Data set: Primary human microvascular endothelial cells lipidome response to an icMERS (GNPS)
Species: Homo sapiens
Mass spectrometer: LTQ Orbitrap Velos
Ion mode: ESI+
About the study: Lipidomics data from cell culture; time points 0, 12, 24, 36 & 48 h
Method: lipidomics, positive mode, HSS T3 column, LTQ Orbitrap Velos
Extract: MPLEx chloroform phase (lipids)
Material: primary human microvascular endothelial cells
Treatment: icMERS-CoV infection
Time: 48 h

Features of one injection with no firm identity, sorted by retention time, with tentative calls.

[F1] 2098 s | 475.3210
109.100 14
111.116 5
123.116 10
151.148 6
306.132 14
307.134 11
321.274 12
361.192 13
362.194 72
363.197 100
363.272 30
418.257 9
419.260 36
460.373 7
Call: Losses from the precursor: C4H8 to 419.260. Fragments with one fitting formula: 151.148 C11H19+, 123.116 C9H15+, 111.116 C8H15+, 109.100 C8H13+.

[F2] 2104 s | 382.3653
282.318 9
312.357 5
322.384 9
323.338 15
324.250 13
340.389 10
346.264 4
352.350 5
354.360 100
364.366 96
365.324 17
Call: The ion is C24H48NO2+. A better scan would help confirm this. Much of the strong signal is not assigned to this ion.

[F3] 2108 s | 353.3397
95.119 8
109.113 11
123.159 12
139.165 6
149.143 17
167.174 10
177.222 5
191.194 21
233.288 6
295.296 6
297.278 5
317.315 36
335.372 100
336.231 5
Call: The ion is C23H45O2+. A better scan would help confirm this. Much of the strong signal is not assigned to this ion.

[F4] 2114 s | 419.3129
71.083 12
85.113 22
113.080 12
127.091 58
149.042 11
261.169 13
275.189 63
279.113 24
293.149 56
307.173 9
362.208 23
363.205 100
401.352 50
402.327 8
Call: Ion formula probably C26H43O4+. A better scan would help confirm this. Much of the strong signal is not assigned to this ion.

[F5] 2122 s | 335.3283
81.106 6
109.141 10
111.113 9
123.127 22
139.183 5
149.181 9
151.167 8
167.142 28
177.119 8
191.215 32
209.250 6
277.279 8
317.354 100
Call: The ion is C23H43O+. A better scan would help confirm this. Much of the strong signal is not assigned to this ion.

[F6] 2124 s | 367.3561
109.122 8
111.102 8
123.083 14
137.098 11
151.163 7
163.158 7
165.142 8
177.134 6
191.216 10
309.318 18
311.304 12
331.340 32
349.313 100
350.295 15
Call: Ion formula probably C24H47O2+. A better scan would help confirm this. Much of the strong signal is not assigned to this ion.

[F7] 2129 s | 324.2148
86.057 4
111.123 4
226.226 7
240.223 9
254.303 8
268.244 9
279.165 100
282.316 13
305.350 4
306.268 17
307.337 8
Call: Ion formula probably C18H30NO4+.

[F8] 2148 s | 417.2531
305.129 25 C17H22O3P+
361.191 100 C21H30O3P+
417.253 13 precursor
Call: Ion C25H38O3P+, likely [M+H]+ of C25H37O3P; structure open. Class: Benzene and substituted derivatives.
Chance of each structure for C25H37O3P [M+H]+: CC(C)(C)c1ccc(OP(C)(=O)Oc2ccc(C(C)(C)C)cc2C(C)(C)C)cc1 (in silico) 8%; Cc1ccc(OP(O)Oc2ccc(C(C)(C)C)cc2C(C)(C)C)c(C(C)(C)C)c1 5%; Cc1cc(C(C)(C)C)ccc1OP(O)Oc1ccc(C(C)(C)C)cc1C(C)(C)C 4%; other 83%

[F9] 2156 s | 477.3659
95.085 32 C7H11+
97.101 32 C7H13+
102.127 60 C6H16N+
109.101 100 C8H13+
111.116 34 C8H15+
123.116 58 C9H15+
125.132 13 C9H17+
127.111 12 C8H15O+
137.132 41 C10H17+
151.147 60 C11H19+
165.163 24 C12H21+
193.194 11 C14H25+
459.415 32
459.456 15
Call: Ion formula probably C28H49N2O4+. This ion alone may not settle the call.

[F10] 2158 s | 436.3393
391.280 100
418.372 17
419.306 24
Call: Ion formula probably C26H46NO4+. A better scan would help confirm this. Much of the strong signal is not assigned to this ion.

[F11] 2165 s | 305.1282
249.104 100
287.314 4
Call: Formula candidates: C18H22ClO2+ (63% of fragment height).

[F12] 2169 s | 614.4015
91.053 100 C7H7+
105.033 15 C7H5O+
111.043 16 C6H7O2+
129.054 26 C6H9O3+
140.143 4
239.236 7 C16H31O+
385.293 12 C22H41O5+
475.397 13
598.497 6
Call: Ion C36H56NO7+, likely [M+NH4]+ of C36H52O7; structure open.
Chance of each structure for C36H52O7 [M+NH4]+: CCCCCCCCCCCCCCCC(=O)OCC(O)C1OC(c2ccccc2)OC2COC(c3ccccc3)OC21 18%; CC(C)CCCCCCCCCCCCC(=O)OCC(O)C1OC(c2ccccc2)OC2COC(c3ccccc3)OC21 10%; other 72%

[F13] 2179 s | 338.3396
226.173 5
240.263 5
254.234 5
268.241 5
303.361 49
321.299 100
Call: The ion is C22H44NO+. A better scan would help confirm this. Much of the strong signal is not assigned to this ion.

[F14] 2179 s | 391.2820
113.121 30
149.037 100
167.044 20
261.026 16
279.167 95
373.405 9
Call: Likely siloxane background ion.

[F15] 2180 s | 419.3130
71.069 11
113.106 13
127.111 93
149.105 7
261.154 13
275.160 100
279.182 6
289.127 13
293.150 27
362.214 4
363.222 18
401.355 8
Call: Ion formula probably C26H43O4+. Much of the strong signal is not assigned to this ion.

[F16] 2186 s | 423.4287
98.096 6 C6H12N+
99.091 70 C5H11N2+
109.101 4 C8H13+
112.075 3 C6H10NO+
123.116 18 C9H15+
137.132 3 C10H17+
140.107 6 C8H14NO+
140.143 61 C9H18N+
155.154 11 C9H19N2+
183.149 4 C10H19N2O+
284.293 4 C18H38NO+
350.340 7 C23H44NO+
367.275 8
423.429 100 precursor
Call: [M+H]+ of C27H54N2O; a weak lead is N-(2,2,6,6-tetramethylpiperidin-4-yl)octadecanamide, CCCCCCCCCCCCCCCCCC(=O)NC1CC(C)(C)NC(C)(C)C1 or something close to it.
Chance of each structure for C27H54N2O [M+H]+: N-(2,2,6,6-tetramethylpiperidin-4-yl)octadecanamide, CCCCCCCCCCCCCCCCCC(=O)NC1CC(C)(C)NC(C)(C)C1 65%; other 35%

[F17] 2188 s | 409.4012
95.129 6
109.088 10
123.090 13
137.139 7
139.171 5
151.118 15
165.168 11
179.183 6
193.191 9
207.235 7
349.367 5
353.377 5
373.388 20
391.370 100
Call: The ion is C27H53O2+. A better scan would help confirm this. Much of the strong signal is not assigned to this ion.

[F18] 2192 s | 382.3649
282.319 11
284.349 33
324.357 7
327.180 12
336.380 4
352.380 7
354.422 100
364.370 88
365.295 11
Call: The ion is C24H48NO2+. A better scan would help confirm this. Much of the strong signal is not assigned to this ion.

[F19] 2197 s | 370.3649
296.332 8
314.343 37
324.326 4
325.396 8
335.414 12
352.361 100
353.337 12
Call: Ion formula probably C23H48NO2+.

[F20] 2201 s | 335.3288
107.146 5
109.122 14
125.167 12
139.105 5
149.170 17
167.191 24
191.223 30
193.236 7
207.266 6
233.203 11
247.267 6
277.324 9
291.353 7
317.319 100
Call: Ion formula probably C23H43O+.

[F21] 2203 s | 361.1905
305.129 100 C17H22O3P+
Call: Ion formula probably C21H30O3P+. Class: Benzene and substituted derivatives. A better scan would help confirm this.
Chance of each structure for C21H29O3P [M+H]+: CC(C)(C)c1ccc(OP(C)(=O)Oc2ccc(C(C)(C)C)cc2)cc1 12%; other 88%

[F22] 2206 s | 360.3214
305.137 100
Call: The ion is C22H43NNaO+. This ion alone may not settle the call. Much of the strong signal is not assigned to this ion.

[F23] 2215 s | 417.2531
305.129 16 C17H22O3P+
361.191 100 C21H30O3P+
417.253 16 precursor
Call: Ion C25H38O3P+, likely [M+H]+ of C25H37O3P; structure open. Class: Benzene and substituted derivatives. A better scan would help confirm this.
Chance of each structure for C25H37O3P [M+H]+: CC(C)(C)c1ccc(OP(C)(=O)Oc2ccc(C(C)(C)C)cc2C(C)(C)C)cc1 (in silico) 6%; Cc1ccc(OP(O)Oc2ccc(C(C)(C)C)cc2C(C)(C)C)c(C(C)(C)C)c1 4%; Cc1cc(C(C)(C)C)ccc1OP(O)Oc1ccc(C(C)(C)C)cc1C(C)(C)C 3%; other 87%

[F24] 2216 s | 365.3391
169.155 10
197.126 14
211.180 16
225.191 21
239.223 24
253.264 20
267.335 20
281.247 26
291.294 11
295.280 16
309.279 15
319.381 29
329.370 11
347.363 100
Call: The ion is C24H45O2+. A better scan would help confirm this. Much of the strong signal is not assigned to this ion.

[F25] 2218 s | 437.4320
95.085 46 C7H11+
97.100 71 C7H13+
109.101 100 C8H13+
111.116 80 C8H15+
123.116 73 C9H15+
125.132 28 C9H17+
127.111 16 C8H15O+
137.132 50 C10H17+
149.132 18 C11H17+
151.147 66 C11H19+
165.163 24 C12H21+
179.179 13 C13H23+
191.179 19 C14H23+
193.194 13 C14H25+
Call: Ion C29H57O2+, likely [M+H]+ of C29H56O2; structure open.

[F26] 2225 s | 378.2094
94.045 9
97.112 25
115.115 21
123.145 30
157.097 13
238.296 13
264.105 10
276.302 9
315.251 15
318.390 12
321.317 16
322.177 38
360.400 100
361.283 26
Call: Fragments with one fitting formula: 157.097 C7H13N2O2+.

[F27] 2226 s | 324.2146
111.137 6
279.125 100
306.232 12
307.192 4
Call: Ion formula probably C18H30NO4+.

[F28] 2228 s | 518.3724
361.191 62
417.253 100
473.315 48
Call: Formula candidates: C31H53NO3P+ (100% of fragment height). Losses from the precursor: C2H7N to 473.315.

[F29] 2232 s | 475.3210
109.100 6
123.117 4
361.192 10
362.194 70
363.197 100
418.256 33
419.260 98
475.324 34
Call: Losses from the precursor: C4H8 to 419.260. Fragments with one fitting formula: 109.100 C8H13+.
